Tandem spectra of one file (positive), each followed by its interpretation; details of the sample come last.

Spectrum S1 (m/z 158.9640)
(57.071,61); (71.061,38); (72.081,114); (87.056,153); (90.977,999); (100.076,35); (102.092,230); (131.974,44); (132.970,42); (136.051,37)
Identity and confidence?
Likely inorganic or metal-containing ion. Estimated probability 0.80. Observed at 7.2 min.

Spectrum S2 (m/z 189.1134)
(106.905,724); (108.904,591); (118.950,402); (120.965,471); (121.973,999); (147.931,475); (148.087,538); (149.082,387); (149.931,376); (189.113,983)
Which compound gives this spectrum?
Ion formula probably C10H13N4+. Another ion of the same compound would help confirm this. Some main peaks are unassigned, so the spectrum may be mixed. Observed at 7.2 min.

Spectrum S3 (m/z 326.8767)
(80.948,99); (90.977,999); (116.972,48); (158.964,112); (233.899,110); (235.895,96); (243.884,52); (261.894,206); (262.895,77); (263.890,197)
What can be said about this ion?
Likely inorganic or metal-containing ion. Estimated probability 0.80. Observed at 7.3 min.

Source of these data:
Source: Homo sapiens
Mass spectrometer: Q Exactive
Study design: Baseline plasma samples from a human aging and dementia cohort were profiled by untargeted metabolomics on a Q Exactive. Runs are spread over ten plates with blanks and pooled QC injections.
This injection: material: blood plasma
Title: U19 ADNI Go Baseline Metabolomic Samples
